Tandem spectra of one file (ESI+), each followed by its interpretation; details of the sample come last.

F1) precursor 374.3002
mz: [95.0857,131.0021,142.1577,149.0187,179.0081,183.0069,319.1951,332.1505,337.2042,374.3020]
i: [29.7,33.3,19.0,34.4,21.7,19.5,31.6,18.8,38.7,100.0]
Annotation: Best ion formula, uncertain: C22H41NNaO2+. This ion alone may not settle the call. Some main peaks are unassigned, so the spectrum may be mixed. RT = 795 s

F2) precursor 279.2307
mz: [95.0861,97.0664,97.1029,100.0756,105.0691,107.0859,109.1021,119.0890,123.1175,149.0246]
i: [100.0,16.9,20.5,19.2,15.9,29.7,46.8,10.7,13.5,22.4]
ann: ["C7H11+","C6H9O+","C7H13+",null,"C8H9+","C8H11+","C8H13+",null,"C9H15+",null]
Annotation: Best ion formula, uncertain: C18H31O2+. RT = 796 s

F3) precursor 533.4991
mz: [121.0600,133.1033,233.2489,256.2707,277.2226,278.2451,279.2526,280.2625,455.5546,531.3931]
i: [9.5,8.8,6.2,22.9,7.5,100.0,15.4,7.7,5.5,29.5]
ann: [null,null,null,null,"C15H30N2NaO+",null,null,null,null,null]
Annotation: Tentatively the lipid FA 15:0 amide of methylamine (C16H33NO, [2M+Na]+). This ion alone may not settle the call. RT = 805 s

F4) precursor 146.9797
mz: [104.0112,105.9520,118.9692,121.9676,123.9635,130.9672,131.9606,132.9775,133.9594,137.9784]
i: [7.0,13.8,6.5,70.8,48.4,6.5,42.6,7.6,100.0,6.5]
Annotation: Likely inorganic or metal-containing ion. RT = 807 s

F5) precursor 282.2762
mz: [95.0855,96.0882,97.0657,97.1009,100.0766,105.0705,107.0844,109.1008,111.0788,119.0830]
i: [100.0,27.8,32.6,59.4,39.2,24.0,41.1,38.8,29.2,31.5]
ann: ["C7H11+",null,"C6H9O+","C7H13+","C5H10NO+","C8H9+","C8H11+","C8H13+","C7H11O+",null]
Annotation: Likely formula C18H35NO ([M+H]+, ion C18H36NO+). RT = 810 s

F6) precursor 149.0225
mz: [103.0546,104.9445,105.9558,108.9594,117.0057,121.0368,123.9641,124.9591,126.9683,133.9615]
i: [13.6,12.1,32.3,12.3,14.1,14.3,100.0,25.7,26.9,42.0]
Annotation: Best ion formula, uncertain: C8H5O3+. Possibly formed in the source. Some main peaks are unassigned, so the spectrum may be mixed. RT = 813 s

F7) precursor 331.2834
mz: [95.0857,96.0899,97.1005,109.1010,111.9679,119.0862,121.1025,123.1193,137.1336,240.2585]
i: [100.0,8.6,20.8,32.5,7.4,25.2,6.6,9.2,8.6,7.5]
ann: ["C7H11+",null,"C7H13+","C8H13+",null,"C9H11+","C9H13+",null,"C10H17+",null]
Annotation: Best ion formula, uncertain: C19H39O4+. RT = 827 s

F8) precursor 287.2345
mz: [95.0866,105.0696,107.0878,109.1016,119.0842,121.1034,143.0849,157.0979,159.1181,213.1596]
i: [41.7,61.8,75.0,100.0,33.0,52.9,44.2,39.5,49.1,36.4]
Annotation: The ion is C20H31O+. Some main peaks are unassigned, so the spectrum may be mixed. RT = 829 s

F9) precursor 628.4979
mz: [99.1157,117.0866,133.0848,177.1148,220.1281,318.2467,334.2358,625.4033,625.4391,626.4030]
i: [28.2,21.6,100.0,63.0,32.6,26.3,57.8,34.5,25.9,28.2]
ann: ["C7H15+",null,"C6H13O3+",null,null,"C20H32NO2+","C20H32NO3+",null,null,null]
Annotation: Best ion formula, uncertain: C32H70NO10+. RT = 831 s

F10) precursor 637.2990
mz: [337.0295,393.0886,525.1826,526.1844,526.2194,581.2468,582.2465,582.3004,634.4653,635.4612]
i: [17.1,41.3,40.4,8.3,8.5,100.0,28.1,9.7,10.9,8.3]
ann: [null,"C15H23O8P2+","C25H35O8P2+",null,null,"C29H43O8P2+",null,null,null,null]
Annotation: Best ion formula, uncertain: C33H51O8P2+. RT = 836 s.
Structure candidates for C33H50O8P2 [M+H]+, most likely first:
  CC(C)(C)c1ccc(OP2(=O)OCC3(CO2)COP(=O)(Oc2ccc(C(C)(C)C)cc2C(C)(C)C)OC3)c(C(C)(C)C)c1, p=47%
  other, p=53%

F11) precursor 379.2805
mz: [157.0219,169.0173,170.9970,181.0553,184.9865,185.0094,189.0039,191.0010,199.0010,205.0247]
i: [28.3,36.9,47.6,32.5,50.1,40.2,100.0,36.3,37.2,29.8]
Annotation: The ion is C21H40NaO4+. This ion alone may not settle the call. Some main peaks are unassigned, so the spectrum may be mixed. RT = 837 s

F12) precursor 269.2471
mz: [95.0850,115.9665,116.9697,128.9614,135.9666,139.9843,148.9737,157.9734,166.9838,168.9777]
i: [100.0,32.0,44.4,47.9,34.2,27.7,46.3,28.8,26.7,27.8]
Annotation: Best ion formula, uncertain: C17H33O2+. Some main peaks are unassigned, so the spectrum may be mixed. RT = 844 s

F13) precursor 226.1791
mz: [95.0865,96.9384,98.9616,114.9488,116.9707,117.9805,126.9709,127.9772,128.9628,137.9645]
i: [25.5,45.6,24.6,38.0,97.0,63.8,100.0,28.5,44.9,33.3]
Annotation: Best ion formula, uncertain: C13H24NO2+. A better scan would help confirm this. Some main peaks are unassigned, so the spectrum may be mixed. RT = 848 s

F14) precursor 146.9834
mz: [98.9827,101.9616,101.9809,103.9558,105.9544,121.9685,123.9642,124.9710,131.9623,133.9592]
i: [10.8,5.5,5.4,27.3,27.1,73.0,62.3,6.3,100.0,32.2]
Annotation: Likely inorganic or metal-containing ion. RT = 849 s

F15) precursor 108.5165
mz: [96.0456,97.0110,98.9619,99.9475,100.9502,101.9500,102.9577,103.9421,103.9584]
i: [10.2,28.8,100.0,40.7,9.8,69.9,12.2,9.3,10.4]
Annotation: Likely inorganic or metal-containing ion. RT = 851 s

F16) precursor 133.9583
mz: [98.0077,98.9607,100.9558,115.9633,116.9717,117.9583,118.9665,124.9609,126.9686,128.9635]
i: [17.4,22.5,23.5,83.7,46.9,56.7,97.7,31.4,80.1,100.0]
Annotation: Likely inorganic or metal-containing ion. RT = 859 s

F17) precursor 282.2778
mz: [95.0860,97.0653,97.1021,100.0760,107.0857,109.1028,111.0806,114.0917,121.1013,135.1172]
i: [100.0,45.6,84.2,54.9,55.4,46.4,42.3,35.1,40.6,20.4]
ann: ["C7H11+","C6H9O+","C7H13+","C5H10NO+","C8H11+","C8H13+","C7H11O+","C6H12NO+","C9H13+","C10H15+"]
Annotation: Best ion formula, uncertain: C18H36NO+. A better scan would help confirm this. RT = 860 s

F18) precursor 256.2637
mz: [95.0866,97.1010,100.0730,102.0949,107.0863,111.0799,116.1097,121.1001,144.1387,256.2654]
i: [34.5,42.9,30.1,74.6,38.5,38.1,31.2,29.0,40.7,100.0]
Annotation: Best ion formula, uncertain: C16H34NO+. RT = 868 s

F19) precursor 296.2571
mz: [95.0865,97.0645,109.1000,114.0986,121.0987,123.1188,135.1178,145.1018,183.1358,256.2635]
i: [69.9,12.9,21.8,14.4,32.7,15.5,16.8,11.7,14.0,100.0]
ann: ["C7H11+","C6H9O+","C8H13+",null,null,"C9H15+","C10H15+","C11H13+",null,null]
Annotation: Best ion formula, uncertain: C18H34NO2+. RT = 870 s

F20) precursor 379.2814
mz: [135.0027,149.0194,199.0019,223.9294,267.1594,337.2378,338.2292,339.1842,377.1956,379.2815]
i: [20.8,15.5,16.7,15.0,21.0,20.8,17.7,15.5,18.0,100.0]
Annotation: The ion is C21H40NaO4+. This ion alone may not settle the call. Some main peaks are unassigned, so the spectrum may be mixed. RT = 892 s

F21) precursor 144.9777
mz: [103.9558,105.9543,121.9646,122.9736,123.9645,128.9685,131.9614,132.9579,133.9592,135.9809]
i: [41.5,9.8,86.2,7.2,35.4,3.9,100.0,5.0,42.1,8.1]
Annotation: Likely inorganic or metal-containing ion. RT = 901 s

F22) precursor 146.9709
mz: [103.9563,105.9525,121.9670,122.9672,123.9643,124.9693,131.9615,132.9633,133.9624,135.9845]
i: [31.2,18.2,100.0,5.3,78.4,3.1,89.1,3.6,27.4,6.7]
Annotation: Likely inorganic or metal-containing ion. RT = 906 s

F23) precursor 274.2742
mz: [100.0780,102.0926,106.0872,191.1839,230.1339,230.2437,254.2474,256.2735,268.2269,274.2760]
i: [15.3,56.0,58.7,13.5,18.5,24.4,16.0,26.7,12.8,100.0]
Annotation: Best ion formula, uncertain: C16H36NO2+. RT = 908 s

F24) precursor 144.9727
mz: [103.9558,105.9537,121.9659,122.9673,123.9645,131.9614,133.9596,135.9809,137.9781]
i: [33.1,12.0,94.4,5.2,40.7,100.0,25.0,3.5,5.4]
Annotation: Likely inorganic or metal-containing ion. RT = 911 s

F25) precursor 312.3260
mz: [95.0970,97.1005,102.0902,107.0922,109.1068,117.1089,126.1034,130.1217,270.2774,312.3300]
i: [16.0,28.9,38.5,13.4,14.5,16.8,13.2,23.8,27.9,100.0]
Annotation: Best ion formula, uncertain: C20H42NO+. RT = 913 s

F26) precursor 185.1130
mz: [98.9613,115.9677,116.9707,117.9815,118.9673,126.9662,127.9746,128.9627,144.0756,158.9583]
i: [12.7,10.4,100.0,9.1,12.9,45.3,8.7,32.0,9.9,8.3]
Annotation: Likely inorganic or metal-containing ion. RT = 916 s

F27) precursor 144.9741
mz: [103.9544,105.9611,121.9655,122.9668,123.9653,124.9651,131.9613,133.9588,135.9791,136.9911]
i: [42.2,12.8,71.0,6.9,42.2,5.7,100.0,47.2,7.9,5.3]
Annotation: Likely inorganic or metal-containing ion. RT = 987 s

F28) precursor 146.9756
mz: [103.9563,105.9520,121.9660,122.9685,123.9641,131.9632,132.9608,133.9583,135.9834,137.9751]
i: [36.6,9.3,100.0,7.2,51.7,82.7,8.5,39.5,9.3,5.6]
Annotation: Likely inorganic or metal-containing ion. RT = 989 s

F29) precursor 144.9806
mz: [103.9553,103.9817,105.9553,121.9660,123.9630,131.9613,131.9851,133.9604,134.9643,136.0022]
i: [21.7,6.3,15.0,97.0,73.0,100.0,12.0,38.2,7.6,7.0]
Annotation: Likely inorganic or metal-containing ion. A better scan would help confirm this. RT = 995 s

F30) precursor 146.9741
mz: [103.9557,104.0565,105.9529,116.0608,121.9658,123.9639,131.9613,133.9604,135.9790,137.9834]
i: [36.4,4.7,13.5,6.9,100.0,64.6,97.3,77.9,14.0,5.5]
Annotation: Likely inorganic or metal-containing ion. RT = 996 s

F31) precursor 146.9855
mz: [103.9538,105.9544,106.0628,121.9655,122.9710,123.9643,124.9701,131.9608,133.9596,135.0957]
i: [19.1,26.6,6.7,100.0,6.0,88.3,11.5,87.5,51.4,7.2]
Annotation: Likely inorganic or metal-containing ion. RT = 1020 s

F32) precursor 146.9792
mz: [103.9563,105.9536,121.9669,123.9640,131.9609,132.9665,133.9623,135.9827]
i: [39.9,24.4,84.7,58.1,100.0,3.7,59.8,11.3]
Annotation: Likely inorganic or metal-containing ion. RT = 1024 s

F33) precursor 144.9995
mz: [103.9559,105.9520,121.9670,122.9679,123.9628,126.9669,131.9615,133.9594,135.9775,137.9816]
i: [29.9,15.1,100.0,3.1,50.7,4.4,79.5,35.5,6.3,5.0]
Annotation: Likely inorganic or metal-containing ion. RT = 1025 s

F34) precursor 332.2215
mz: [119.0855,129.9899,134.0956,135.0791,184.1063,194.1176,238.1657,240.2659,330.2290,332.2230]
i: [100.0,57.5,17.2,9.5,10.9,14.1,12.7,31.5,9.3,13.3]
ann: ["C9H11+",null,"C9H12N+","C9H11O+",null,"C11H16NO2+",null,null,null,"C20H30NO3+ (precursor)"]
Annotation: Best ion formula, uncertain: C20H30NO3+. RT = 1052 s

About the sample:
Source: Penicillium solitum
Acquired on: compact
Preparation in this study: Cultures grown on Cheese Curd Agar, extracted with acetonitrile, analysed by LC-MS/MS on a Bruker compact instrument.
Genotype: laeA knockout
Medium: Cheese Curd Agar
Method: LC-MS/MS, Bruker compact
Extract: acetonitrile
Title: 20200304 WT laeA P.solitum extracts
